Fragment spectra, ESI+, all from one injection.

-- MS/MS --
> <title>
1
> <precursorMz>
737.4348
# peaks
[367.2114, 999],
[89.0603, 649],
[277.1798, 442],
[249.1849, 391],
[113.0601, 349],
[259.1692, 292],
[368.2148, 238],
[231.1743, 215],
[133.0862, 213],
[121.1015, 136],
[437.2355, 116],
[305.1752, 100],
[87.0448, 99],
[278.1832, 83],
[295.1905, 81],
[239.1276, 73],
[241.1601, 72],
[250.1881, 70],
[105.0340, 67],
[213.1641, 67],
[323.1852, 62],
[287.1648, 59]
By mass alone: 121.1015 C9H13+, 113.0601 C6H9O2+, 89.0603 C4H9O2+, 87.0448 C4H7O2+. Formula: undetermined. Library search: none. Observed at 723 s.

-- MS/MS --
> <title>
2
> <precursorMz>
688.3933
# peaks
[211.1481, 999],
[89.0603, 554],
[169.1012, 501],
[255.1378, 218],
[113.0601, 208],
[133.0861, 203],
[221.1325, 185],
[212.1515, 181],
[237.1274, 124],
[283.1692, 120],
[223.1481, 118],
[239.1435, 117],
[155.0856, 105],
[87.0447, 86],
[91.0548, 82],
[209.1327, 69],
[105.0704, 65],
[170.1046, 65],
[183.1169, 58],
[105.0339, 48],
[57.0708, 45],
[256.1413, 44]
By mass alone: 169.1012 C13H13+, 155.0856 C12H11+, 113.0601 C6H9O2+, 105.0704 C8H9+, 91.0548 C7H7+, 89.0603 C4H9O2+, 87.0447 C4H7O2+. Ranked ion formulas (unconfirmed): C34H58NO13+ (92% of fragment height). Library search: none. Observed at 724 s.

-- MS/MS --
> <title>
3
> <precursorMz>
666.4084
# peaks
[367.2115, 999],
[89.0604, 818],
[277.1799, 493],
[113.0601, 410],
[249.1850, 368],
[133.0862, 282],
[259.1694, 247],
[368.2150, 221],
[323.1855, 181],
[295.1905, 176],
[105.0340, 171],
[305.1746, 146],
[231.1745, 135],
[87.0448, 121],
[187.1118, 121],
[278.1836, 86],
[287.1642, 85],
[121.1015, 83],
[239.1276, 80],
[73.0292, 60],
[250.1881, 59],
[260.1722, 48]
By mass alone: 121.1015 C9H13+, 113.0601 C6H9O2+, 89.0604 C4H9O2+, 87.0448 C4H7O2+, 73.0292 C3H5O2+. Formula: undetermined. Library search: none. Observed at 724 s.

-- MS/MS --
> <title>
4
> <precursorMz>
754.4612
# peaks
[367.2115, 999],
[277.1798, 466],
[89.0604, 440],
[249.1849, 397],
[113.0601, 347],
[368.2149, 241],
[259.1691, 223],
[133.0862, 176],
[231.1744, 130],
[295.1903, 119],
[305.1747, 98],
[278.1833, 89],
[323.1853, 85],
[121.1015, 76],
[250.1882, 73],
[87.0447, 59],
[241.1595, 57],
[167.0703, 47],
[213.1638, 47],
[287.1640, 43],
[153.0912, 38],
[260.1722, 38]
By mass alone: 121.1015 C9H13+, 113.0601 C6H9O2+, 89.0604 C4H9O2+, 87.0447 C4H7O2+. Ranked ion formulas (unconfirmed): C36H68NO15+ (93% of fragment height). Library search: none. Observed at 725 s.

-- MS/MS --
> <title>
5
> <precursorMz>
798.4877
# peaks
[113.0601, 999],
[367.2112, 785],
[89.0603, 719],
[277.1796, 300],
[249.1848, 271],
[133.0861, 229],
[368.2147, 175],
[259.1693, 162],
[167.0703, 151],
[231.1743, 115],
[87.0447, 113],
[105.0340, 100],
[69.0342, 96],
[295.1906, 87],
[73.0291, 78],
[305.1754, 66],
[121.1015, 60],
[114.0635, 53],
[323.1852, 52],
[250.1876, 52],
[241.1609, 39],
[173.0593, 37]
By mass alone: 121.1015 C9H13+, 89.0603 C4H9O2+, 87.0447 C4H7O2+, 73.0291 C3H5O2+, 69.0342 C4H5O+. Formula: undetermined. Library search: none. Observed at 726 s.

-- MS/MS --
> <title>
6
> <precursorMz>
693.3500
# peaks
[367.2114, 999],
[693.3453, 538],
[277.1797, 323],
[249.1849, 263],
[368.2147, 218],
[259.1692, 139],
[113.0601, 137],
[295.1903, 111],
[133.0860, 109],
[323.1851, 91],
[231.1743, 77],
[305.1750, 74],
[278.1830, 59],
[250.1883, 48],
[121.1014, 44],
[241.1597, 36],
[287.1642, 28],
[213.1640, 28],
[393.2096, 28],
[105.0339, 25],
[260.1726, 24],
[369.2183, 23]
Ranked ion formulas (unconfirmed): C36H53O13+ (90% of fragment height). If right, neutral C36H52O13, [M+H]+. If C36H53O13+: assigned ions: 367.2114 C20H31O6+, 323.1851 C18H27O5+, 305.1750 C18H25O4+, 295.1903 C17H27O4+, 277.1797 C17H25O3+, 259.1692 C17H23O2+, 249.1849 C16H25O2+, 231.1743 C16H23O+, 121.1014 C9H13+, 113.0601 C6H9O2+. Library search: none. Observed at 727 s.

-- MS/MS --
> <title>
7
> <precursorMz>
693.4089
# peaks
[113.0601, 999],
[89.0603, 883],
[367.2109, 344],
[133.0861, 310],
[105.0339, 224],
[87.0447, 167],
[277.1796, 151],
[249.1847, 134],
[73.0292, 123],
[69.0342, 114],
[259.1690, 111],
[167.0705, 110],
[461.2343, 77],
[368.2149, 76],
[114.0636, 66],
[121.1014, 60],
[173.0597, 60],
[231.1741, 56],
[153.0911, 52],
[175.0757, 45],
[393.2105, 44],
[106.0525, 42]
By mass alone: 121.1014 C9H13+, 113.0601 C6H9O2+, 89.0603 C4H9O2+, 87.0447 C4H7O2+, 73.0292 C3H5O2+, 69.0342 C4H5O+. Ranked ion formulas (unconfirmed): C34H61O14+ (93% of fragment height). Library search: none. Observed at 730 s.

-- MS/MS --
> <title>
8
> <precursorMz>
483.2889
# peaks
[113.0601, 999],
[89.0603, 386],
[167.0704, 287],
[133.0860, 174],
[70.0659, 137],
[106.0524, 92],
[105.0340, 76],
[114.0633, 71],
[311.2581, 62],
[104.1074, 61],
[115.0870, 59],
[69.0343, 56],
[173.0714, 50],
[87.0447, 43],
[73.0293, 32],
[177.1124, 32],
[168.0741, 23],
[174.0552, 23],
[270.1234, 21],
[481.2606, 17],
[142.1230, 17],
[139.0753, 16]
By mass alone: 115.0870 C5H11N2O+, 113.0601 C6H9O2+, 104.1074 C5H14NO+, 89.0603 C4H9O2+, 70.0659 C4H8N+, 69.0343 C4H5O+. Ranked ion formulas (unconfirmed): C25H43N2O5S+ (94% of fragment height). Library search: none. Observed at 733 s.

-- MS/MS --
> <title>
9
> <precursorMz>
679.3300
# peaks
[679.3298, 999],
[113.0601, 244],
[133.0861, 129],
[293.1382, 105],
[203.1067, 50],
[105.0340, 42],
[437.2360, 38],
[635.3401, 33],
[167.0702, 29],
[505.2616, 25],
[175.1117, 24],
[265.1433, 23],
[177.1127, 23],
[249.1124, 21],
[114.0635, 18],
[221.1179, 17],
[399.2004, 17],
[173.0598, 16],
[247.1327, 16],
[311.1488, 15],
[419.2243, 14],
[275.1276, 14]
Mass differences fit CO2 to 635.3401. By mass alone: 113.0601 C6H9O2+. Ranked ion formulas (unconfirmed): C30H51N2O15+ (97% of fragment height); C33H52NaO13+ (93% of fragment height). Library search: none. Observed at 743 s.

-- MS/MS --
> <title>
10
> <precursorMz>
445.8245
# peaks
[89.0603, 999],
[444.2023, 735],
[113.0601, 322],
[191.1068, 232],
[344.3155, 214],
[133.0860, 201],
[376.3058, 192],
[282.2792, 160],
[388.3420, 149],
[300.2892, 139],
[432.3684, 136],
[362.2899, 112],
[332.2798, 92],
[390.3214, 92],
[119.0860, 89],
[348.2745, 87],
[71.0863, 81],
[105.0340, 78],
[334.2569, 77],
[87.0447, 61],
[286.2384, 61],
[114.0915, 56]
By mass alone: 119.0860 C9H11+, 113.0601 C6H9O2+, 89.0603 C4H9O2+, 87.0447 C4H7O2+, 71.0863 C5H11+. Formula: undetermined. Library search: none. Observed at 744 s.

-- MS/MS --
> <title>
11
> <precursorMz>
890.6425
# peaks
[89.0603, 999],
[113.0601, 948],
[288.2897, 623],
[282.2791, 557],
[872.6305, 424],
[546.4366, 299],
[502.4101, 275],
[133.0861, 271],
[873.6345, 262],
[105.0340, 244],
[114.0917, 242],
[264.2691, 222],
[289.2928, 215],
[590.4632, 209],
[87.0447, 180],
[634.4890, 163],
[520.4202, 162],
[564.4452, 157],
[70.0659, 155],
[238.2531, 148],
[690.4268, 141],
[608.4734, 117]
Mass differences fit H2O to 872.6305. By mass alone: 114.0917 C6H12NO+, 89.0603 C4H9O2+, 87.0447 C4H7O2+, 70.0659 C4H8N+. Formula: undetermined. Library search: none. Observed at 744 s.

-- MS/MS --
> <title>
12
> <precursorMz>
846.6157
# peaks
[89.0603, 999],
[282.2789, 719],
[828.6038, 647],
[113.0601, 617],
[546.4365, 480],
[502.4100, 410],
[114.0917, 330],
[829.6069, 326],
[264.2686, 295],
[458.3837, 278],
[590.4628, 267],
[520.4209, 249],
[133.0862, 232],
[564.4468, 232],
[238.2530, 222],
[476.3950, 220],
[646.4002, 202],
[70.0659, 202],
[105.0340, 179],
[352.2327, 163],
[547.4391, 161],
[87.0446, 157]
Mass differences fit H2O to 828.6038. By mass alone: 114.0917 C6H12NO+, 113.0601 C6H9O2+, 89.0603 C4H9O2+, 87.0446 C4H7O2+, 70.0659 C4H8N+. Formula: undetermined. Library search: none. Observed at 744 s.

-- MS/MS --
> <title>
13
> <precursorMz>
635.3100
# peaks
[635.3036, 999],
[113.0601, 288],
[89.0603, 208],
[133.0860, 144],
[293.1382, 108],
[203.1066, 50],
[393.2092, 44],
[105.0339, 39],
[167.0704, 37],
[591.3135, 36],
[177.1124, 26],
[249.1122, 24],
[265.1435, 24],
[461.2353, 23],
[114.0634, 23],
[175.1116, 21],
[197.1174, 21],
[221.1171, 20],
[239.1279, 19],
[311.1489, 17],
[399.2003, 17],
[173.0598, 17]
By mass alone: 113.0601 C6H9O2+, 89.0603 C4H9O2+. Formula: undetermined. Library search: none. Observed at 745 s.

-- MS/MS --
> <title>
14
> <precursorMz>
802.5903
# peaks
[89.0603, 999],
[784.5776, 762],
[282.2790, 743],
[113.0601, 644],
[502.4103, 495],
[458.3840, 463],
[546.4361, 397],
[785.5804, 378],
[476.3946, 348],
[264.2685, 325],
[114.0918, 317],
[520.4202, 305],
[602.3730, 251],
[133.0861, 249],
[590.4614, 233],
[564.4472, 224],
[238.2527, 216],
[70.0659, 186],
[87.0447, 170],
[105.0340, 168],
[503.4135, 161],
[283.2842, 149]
By mass alone: 114.0918 C6H12NO+, 113.0601 C6H9O2+, 89.0603 C4H9O2+, 87.0447 C4H7O2+, 70.0659 C4H8N+. Formula: undetermined. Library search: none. Observed at 746 s.

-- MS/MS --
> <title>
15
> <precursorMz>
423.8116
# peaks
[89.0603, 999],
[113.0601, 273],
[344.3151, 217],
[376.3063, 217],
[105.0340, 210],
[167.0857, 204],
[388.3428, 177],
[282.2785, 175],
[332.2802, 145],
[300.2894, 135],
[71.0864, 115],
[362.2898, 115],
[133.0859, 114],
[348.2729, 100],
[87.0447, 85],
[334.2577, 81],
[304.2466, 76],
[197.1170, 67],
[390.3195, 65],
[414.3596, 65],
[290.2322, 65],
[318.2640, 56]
By mass alone: 113.0601 C6H9O2+, 89.0603 C4H9O2+, 87.0447 C4H7O2+, 71.0864 C5H11+. Formula: undetermined. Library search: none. Observed at 746 s.

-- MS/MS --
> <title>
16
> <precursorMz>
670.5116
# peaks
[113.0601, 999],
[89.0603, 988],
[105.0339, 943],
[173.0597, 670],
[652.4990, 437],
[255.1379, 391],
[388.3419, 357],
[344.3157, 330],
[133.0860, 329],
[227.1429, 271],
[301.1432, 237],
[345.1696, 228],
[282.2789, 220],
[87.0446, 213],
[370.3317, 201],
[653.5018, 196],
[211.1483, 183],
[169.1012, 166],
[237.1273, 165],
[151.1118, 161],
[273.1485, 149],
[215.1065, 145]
Ranked ion formulas (unconfirmed): C34H72NO11+ (92% of fragment height). If C34H72NO11+: peaks explained: 652.4990 C34H70NO10+, 388.3419 C22H46NO4+, 344.3157 C20H42NO3+, 301.1432 C18H21O4+, 282.2789 C18H36NO+, 273.1485 C17H21O3+, 255.1379 C17H19O2+, 237.1273 C17H17O+, 227.1429 C16H19O+, 215.1065 C14H15O2+, 211.1483 C16H19+, 173.0597 C11H9O2+, 169.1012 C13H13+, 151.1118 C10H15O+, 113.0601 C6H9O2+, 105.0339 C7H5O+, 89.0603 C4H9O2+, 87.0446 C4H7O2+. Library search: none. Observed at 747 s.

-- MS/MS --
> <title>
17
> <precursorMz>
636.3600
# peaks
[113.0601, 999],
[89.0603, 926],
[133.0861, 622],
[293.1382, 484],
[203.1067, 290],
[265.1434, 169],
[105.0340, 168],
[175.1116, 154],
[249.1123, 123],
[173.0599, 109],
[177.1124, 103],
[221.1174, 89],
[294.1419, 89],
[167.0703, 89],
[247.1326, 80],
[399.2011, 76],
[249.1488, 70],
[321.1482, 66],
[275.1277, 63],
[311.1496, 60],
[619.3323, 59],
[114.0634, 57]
Ranked ion formulas (unconfirmed): C30H54NO13+ (100% of fragment height). If right, neutral C30H50O13, [M+NH4]+. If C30H54NO13+: assigned ions: 619.3323 C30H51O13+, 399.2011 C20H31O8+, 321.1482 C21H21O3+, 311.1496 C16H23O6+, 293.1382 C16H21O5+, 275.1277 C16H19O4+, 265.1434 C15H21O4+, 249.1488 C15H21O3+, 249.1123 C14H17O4+, 247.1326 C15H19O3+, 221.1174 C13H17O3+, 203.1067 C13H15O2+, 177.1124 C8H17O4+, 175.1116 C12H15O+, 173.0599 C11H9O2+, 167.0703 C9H11O3+, 113.0601 C6H9O2+, 105.0340 C7H5O+, 89.0603 C4H9O2+. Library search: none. Observed at 749 s.

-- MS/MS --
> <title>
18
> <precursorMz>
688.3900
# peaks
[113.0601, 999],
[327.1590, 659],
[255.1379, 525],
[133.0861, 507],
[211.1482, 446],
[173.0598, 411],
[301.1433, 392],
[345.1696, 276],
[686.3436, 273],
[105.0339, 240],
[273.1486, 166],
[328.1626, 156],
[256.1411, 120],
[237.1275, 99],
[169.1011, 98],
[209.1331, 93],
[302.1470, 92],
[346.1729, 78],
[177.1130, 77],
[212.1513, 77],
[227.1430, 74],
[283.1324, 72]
By mass alone: 169.1011 C13H13+, 113.0601 C6H9O2+. Ranked ion formulas (unconfirmed): C34H58NO13+ (92% of fragment height). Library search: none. Observed at 750 s.

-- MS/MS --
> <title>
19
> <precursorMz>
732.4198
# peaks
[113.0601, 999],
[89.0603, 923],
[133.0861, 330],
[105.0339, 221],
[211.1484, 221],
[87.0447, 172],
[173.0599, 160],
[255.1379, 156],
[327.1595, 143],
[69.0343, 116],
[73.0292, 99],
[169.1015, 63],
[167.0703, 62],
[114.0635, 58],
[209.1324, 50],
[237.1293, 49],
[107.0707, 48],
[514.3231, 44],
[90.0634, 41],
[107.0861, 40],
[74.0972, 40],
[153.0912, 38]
By mass alone: 169.1015 C13H13+, 113.0601 C6H9O2+, 89.0603 C4H9O2+, 87.0447 C4H7O2+, 73.0292 C3H5O2+, 69.0343 C4H5O+. Ranked ion formulas (unconfirmed): C36H62NO14+ (94% of fragment height). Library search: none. Observed at 750 s.

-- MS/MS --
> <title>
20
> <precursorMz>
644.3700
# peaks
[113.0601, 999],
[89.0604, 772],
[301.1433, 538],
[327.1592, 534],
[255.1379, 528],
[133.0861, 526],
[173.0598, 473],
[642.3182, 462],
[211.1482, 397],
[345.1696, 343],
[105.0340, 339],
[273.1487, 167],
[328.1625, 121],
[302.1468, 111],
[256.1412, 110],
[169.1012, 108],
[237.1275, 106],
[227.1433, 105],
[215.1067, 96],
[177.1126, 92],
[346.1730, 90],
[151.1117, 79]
By mass alone: 169.1012 C13H13+, 113.0601 C6H9O2+, 89.0604 C4H9O2+. Ranked ion formulas (unconfirmed): C29H60NO10P2+ (94% of fragment height). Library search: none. Observed at 750 s.

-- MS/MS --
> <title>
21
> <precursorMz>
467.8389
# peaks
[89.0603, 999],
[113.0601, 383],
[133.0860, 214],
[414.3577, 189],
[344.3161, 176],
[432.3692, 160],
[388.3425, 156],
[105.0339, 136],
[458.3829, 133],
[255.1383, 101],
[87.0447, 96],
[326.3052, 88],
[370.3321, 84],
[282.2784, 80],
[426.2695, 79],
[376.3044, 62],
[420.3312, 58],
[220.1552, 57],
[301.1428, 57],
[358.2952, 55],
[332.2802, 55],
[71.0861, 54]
By mass alone: 113.0601 C6H9O2+, 89.0603 C4H9O2+, 87.0447 C4H7O2+, 71.0861 C5H11+. Formula: undetermined. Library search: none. Observed at 751 s.

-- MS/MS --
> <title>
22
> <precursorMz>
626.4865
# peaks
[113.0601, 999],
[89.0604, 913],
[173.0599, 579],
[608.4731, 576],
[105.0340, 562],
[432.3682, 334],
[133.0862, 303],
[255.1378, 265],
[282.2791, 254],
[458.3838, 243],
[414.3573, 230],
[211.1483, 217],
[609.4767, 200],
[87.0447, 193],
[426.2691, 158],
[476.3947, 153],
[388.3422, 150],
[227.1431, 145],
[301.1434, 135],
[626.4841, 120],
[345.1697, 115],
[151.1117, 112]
By mass alone: 113.0601 C6H9O2+, 89.0604 C4H9O2+, 87.0447 C4H7O2+. Formula: undetermined. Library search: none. Observed at 751 s.

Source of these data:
Source: Theonella swinhoei
Instrument: Q Exactive
Sample: strain: yellow chemotype
Project: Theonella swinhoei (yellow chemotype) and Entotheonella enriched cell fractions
